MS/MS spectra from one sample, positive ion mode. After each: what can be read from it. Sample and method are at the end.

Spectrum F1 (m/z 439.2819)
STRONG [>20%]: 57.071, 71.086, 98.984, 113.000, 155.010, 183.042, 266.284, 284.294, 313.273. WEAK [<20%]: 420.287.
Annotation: Fragments with one fitting formula: 71.086 C5H11+, 57.071 C4H9+. Retention time: 218 s.

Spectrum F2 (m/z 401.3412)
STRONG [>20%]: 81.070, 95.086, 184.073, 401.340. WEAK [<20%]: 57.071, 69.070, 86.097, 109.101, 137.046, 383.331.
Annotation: Mass differences fit H2O to 383.331. Fragments with one fitting formula: 109.101 C8H13+, 95.086 C7H11+, 86.097 C5H12N+, 81.070 C6H9+, 69.070 C5H9+, 57.071 C4H9+. Retention time: 208 s.

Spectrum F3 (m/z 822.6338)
STRONG [>20%]: 86.097 [C5H12N+], 125.000 [C2H6O4P+], 184.073 [C5H15NO4P+]. WEAK [<20%]: 60.081 [C3H10N+], 71.073, 98.984, 146.982, 185.077.
Annotation: Probably PC O-40:5, C48H88NO7P, as [M+H]+. (p = 0.89). Retention time: 213 s.

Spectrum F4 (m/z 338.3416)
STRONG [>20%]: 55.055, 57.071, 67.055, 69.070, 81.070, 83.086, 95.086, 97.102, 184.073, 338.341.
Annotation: Fragments with one fitting formula: 97.102 C7H13+, 95.086 C7H11+, 83.086 C6H11+, 81.070 C6H9+, 69.070 C5H9+, 67.055 C5H7+, 57.071 C4H9+, 55.055 C4H7+. Retention time: 224 s.

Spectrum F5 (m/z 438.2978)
STRONG [>20%]: 57.071 [C4H9+], 98.985 [H4O4P+], 113.000 [CH6O4P+], 155.010 [C3H8O5P+], 183.042 [C5H12O5P+], 266.284 [C18H36N+], 284.294, 313.273 [C19H37O3+], 420.287 [C21H43NO5P+ (H2O lost)], 438.297 [precursor].
Annotation: C21H45NO6P+; most likely C21H44NO6P as [M+H]+. No structure assigned. Likely class: Glycerophospholipids. (p = 0.82). Retention time: 208 s.

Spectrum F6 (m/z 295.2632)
STRONG [>20%]: 55.055 [C4H7+], 67.055 [C5H7+], 69.070 [C5H9+], 81.070 [C6H9+], 83.086 [C6H11+], 95.086 [C7H11+], 97.102 [C7H13+], 109.101 [C8H13+], 245.226 [C18H29+ (CH6O2 lost)], 263.236 [C18H31O+ (CH4O lost)].
Annotation: Tentatively the lipid FA 18:1;O methyl ester (C19H36O3, [M+H-H2O]+). (p = 0.66). Retention time: 211 s.

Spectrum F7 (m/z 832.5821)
STRONG [>20%]: 86.097 [C5H12N+], 125.000, 146.982 [C2H5NaO4P+], 184.073, 649.515. WEAK [<20%]: 71.074, 91.055 [C7H7+], 95.086 [C7H11+], 773.507, 832.584 [precursor].
Annotation: Tentative composition C46H84NNaO8P+. Likely class: Glycerophospholipids. (p = 0.57). Retention time: 207 s.

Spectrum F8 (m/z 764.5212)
STRONG [>20%]: 86.097 [C5H12N+], 125.000 [C2H6O4P+], 184.073 [C5H15NO4P+]. WEAK [<20%]: 60.081 [C3H10N+], 67.055, 71.074, 91.055, 98.985, 185.077, 623.502.
Annotation: Tentative composition C43H75NO8P+. Likely class: Glycerophospholipids. (p = 0.76). Retention time: 230 s.

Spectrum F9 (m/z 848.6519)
STRONG [>20%]: 86.097 [C5H12N+], 125.000 [C2H6O4P+], 184.073 [C5H15NO4P+]. WEAK [<20%]: 60.081 [C3H10N+], 71.073, 98.984, 185.077.
Annotation: C50H91NO7P+; most likely C50H90NO7P as [M+H]+. No structure assigned. (p = 0.88). Retention time: 219 s.

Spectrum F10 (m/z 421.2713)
STRONG [>20%]: 98.984 [H4O4P+], 155.010 [C3H8O5P+], 183.042 [C5H12O5P+]. WEAK [<20%]: 57.034 [C3H5O+], 57.071 [C4H9+], 67.055 [C5H7+], 71.086 [C5H11+], 81.070 [C6H9+], 85.102 [C6H13+], 95.086 [C7H11+].
Annotation: Tentative composition C21H42O6P+. (p = 0.58). Retention time: 207 s.

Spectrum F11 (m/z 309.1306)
STRONG [>20%]: 309.130 [precursor]. WEAK [<20%]: 55.055 [C4H7+], 57.071 [C4H9+], 67.055 [C5H7+], 69.070 [C5H9+], 81.070 [C6H9+], 88.022, 95.086 [C7H11+], 100.076 [C5H10NO+], 109.101 [C8H13+].
Annotation: Tentative composition C11H21N2O8+. This spectrum alone may not be enough to confirm it. (p = 0.72). Retention time: 215 s.
Candidates for C11H20N2O8 [M+H]+, with the chance of each: NC(=O)CCC(NCC(=O)C(O)C(O)C(O)CO)C(=O)O: 0.30 | something else: 0.70

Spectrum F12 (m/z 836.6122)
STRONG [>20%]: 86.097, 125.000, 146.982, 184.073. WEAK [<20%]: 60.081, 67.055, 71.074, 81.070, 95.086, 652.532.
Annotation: Fragments with one fitting formula: 95.086 C7H11+, 86.097 C5H12N+, 81.070 C6H9+, 67.055 C5H7+, 60.081 C3H10N+. Retention time: 211 s.

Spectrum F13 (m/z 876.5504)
STRONG [>20%]: 86.097 [C5H12N+], 125.000, 146.982 [C2H5NaO4P+], 184.073, 693.483. WEAK [<20%]: 71.073, 79.055 [C6H7+], 91.055 [C7H7+], 694.486, 817.476 [C47H71NaO8P+ (C3H9N lost)].
Annotation: Tentative composition C50H80NNaO8P+. Likely class: Glycerophospholipids. (p = 0.82). Retention time: 222 s.

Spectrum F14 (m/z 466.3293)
STRONG [>20%]: 84.081 [C5H10N+], 98.984 [H4O4P+], 155.010 [C3H8O5P+], 183.042 [C5H12O5P+], 184.073 [C5H15NO4P+], 294.315, 312.325, 339.288, 448.318 [C23H47NO5P+ (H2O lost)], 466.328 [precursor].
Annotation: Tentative composition C23H49NO6P+. (p = 0.89). Retention time: 218 s.

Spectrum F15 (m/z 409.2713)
STRONG [>20%]: 113.000 [CH6O4P+], 169.026 [C4H10O5P+], 184.073. WEAK [<20%]: 57.034 [C3H5O+], 57.071 [C4H9+], 69.070 [C5H9+], 83.086 [C6H11+], 86.097, 97.101 [C7H13+], 264.268.
Annotation: C20H42O6P+; most likely C20H41O6P as [M+H]+. No structure assigned. (p = 0.88). Retention time: 224 s.
Candidates for C20H41O6P [M+H]+, with the chance of each: CCCCCCCCCCCCCCCC1OCC(COP(=O)(O)OC)O1 (in silico): 0.19 | something else: 0.81

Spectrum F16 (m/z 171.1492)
STRONG [>20%]: 72.045 [C3H6NO+ (C6H13N lost)], 83.086 [C6H11+ (C3H8N2O lost)], 89.071 [C3H9N2O+ (C6H10 lost)], 92.050 [C6H6N+ (C3H13NO lost)], 93.058 [C6H7N+•], 171.149 [precursor]. WEAK [<20%]: 55.055 [C4H7+], 69.070 [C5H9+], 100.112 [C6H14N+ (C3H5NO lost)], 131.086.
Annotation: C9H19N2O+; most likely C9H18N2O as [M+H]+. No structure assigned. (p = 0.90). Retention time: 206 s.
Candidates for C9H18N2O [M+H]+, with the chance of each: 3-Cyclohexyl-1,1-dimethylurea, CN(C)C(=O)NC1CCCCC1: 0.32 | something else: 0.68

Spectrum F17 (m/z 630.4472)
STRONG [>20%]: 86.097 [C5H12N+], 104.107 [C5H14NO+], 264.268, 571.373 [C29H57NaO7P+ (C3H9N lost)]. WEAK [<20%]: 57.071 [C4H9+], 82.066 [C5H8N+], 146.982 [C2H5NaO4P+], 265.272, 572.376, 630.446 [precursor].
Annotation: Tentatively the lipid LPC 24:0 (C32H66NO7P, [M+Na]+). (p = 0.52). Retention time: 211 s.

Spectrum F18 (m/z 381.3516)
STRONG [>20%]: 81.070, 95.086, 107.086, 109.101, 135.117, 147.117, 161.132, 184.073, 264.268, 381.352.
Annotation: Fragments with one fitting formula: 161.132 C12H17+, 147.117 C11H15+, 135.117 C10H15+, 109.101 C8H13+, 107.086 C8H11+, 95.086 C7H11+, 81.070 C6H9+. Retention time: 230 s.

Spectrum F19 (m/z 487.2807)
STRONG [>20%]: 85.029 [C4H5O2+], 148.997 [C2H7NaO4P+], 487.279 [precursor]. WEAK [<20%]: 69.070 [C5H9+], 81.070 [C6H9+], 95.086 [C7H11+], 98.984, 102.092, 137.046, 485.436.
Annotation: Tentative composition C23H45NaO7P+. (p = 0.67). Retention time: 215 s.
Candidates for C23H45O7P [M+Na]+, with the chance of each: CCCCCCCCC=CCCCCCCCC(=O)OCC(O)COP(=O)(O)OCC: 0.39 | CCCCCCCCC=CCCCCCCCC(=O)OCC(O)COP(=O)(OC)OC: 0.19 | something else: 0.42

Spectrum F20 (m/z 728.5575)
STRONG [>20%]: 55.055 [C4H7+], 57.071 [C4H9+], 67.055 [C5H7+], 69.070 [C5H9+], 81.070 [C6H9+], 86.097 [C5H12N+], 95.086 [C7H11+], 184.073 [C5H15NO4P+], 337.273, 339.289.
Annotation: Tentative composition C41H79NO7P+. Likely class: Glycerophospholipids. A better scan would help confirm this. (p = 0.87). Retention time: 218 s.

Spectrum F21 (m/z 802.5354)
STRONG [>20%]: 86.097 [C5H12N+], 125.000, 146.982 [C2H5NaO4P+], 184.073. WEAK [<20%]: 67.055 [C5H7+], 71.074, 91.055 [C7H7+], 619.468, 620.471, 743.460.
Annotation: Tentative composition C44H78NNaO8P+. (p = 0.87). Retention time: 226 s.

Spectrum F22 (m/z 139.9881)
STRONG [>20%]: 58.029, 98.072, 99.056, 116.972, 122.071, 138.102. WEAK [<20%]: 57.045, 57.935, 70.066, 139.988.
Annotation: Likely inorganic or metal-containing ion. A better scan would help confirm this. (p = 0.78). Retention time: 226 s.

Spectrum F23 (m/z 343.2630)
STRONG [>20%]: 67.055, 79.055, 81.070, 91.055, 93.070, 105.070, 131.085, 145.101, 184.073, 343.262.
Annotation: Fragments with one fitting formula: 145.101 C11H13+, 131.085 C10H11+, 105.070 C8H9+, 93.070 C7H9+, 91.055 C7H7+, 81.070 C6H9+, 79.055 C6H7+, 67.055 C5H7+. Commonly read as 91.055 (benzyl or tropylium), though other structures fit. Retention time: 208 s.

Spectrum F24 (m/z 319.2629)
STRONG [>20%]: 67.055 [C5H7+], 79.055 [C6H7+], 81.070 [C6H9+], 91.055 [C7H7+], 93.070 [C7H9+], 95.086 [C7H11+], 107.086 [C8H11+], 119.086 [C9H11+], 121.101 [C9H13+], 319.262 [precursor].
Annotation: Tentatively the lipid FA 20:3;O methyl ester (C21H36O3, [M+H-H2O]+). (p = 0.74). Retention time: 209 s.

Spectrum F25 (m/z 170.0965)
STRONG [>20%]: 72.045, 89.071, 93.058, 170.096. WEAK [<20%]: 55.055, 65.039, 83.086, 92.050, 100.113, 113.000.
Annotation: The ion is C12H12N+. Retention time: 221 s.

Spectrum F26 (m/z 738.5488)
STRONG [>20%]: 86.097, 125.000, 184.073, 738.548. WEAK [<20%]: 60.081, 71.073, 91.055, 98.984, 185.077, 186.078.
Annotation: Fragments with one fitting formula: 86.097 C5H12N+, 60.081 C3H10N+. Retention time: 222 s.

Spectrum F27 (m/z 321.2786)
STRONG [>20%]: 55.055 [C4H7+], 67.055 [C5H7+], 69.071 [C5H9+], 81.070 [C6H9+], 83.086 [C6H11+], 95.086 [C7H11+], 109.101 [C8H13+], 321.278 [precursor]. WEAK [<20%]: 93.070 [C7H9+], 97.102 [C7H13+].
Annotation: Tentatively the lipid FA 20:2;O methyl ester (C21H38O3, [M+H-H2O]+). (p = 0.85). Retention time: 215 s.

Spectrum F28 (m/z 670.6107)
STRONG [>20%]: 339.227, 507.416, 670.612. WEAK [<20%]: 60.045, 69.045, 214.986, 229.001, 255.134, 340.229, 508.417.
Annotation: The ion is C42H81NNaO3+. Another ion of the same compound would help confirm this. Retention time: 225 s.

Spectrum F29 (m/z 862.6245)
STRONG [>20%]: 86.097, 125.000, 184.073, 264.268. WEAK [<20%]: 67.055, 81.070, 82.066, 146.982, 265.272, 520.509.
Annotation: Fragments with one fitting formula: 86.097 C5H12N+, 82.066 C5H8N+, 81.070 C6H9+, 67.055 C5H7+. Retention time: 223 s.

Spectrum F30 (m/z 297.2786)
STRONG [>20%]: 55.055 [C4H7+], 57.071 [C4H9+], 69.070 [C5H9+], 81.070 [C6H9+], 83.086 [C6H11+], 95.086 [C7H11+], 97.101 [C7H13+], 121.101 [C9H13+], 247.242 [C18H31+ (CH6O2 lost)], 265.252.
Annotation: Tentatively the lipid FA 18:1 methyl ester (C19H36O2, [M+H]+). (p = 0.65). Retention time: 220 s.

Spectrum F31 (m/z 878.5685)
STRONG [>20%]: 86.097 [C5H12N+], 125.000 [C2H6O4P+], 184.073 [C5H15NO4P+]. WEAK [<20%]: 71.073, 98.984 [H4O4P+], 146.982, 185.077, 264.268.
Annotation: Probably PC 44:12, C52H80NO8P, as [M+H]+. (p = 0.87). Retention time: 219 s.

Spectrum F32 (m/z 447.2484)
STRONG [>20%]: 98.984, 155.010, 183.042, 184.073 [C9H12O4+•], 447.247 [precursor]. WEAK [<20%]: 67.055 [C5H7+], 81.070 [C6H9+], 113.000, 134.982 [CH5NaO4P+], 169.026.
Annotation: Tentatively CCCCCCCCCCCCCCCC(=O)OCC(O)COP(=O)(O)OC or a related isomer (C20H41O7P, [M+Na]+). Likely class: Glycerophospholipids. (p = 0.60). Retention time: 217 s.
Candidates for C20H41O7P [M+Na]+, with the chance of each: CCCCCCCCCCCCCCCC(=O)OCC(O)COP(=O)(O)OC: 0.60 | something else: 0.40

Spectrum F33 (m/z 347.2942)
STRONG [>20%]: 67.055 [C5H7+], 79.055 [C6H7+], 81.070 [C6H9+], 91.055 [C7H7+], 93.070 [C7H9+], 95.086 [C7H11+], 107.086 [C8H11+], 121.101 [C9H13+], 135.117 [C10H15+], 347.294 [precursor].
Annotation: Probably FA 23:4, C23H38O2, as [M+H]+. (p = 0.71). Retention time: 217 s.

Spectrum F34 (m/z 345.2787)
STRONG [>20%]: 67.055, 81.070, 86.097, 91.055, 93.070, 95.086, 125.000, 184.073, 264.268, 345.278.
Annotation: Fragments with one fitting formula: 95.086 C7H11+, 93.070 C7H9+, 91.055 C7H7+, 86.097 C5H12N+, 81.070 C6H9+, 67.055 C5H7+. Commonly read as 91.055 (benzyl or tropylium), though other structures fit. Retention time: 212 s.

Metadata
Acquired on: Q Exactive Plus
Sample: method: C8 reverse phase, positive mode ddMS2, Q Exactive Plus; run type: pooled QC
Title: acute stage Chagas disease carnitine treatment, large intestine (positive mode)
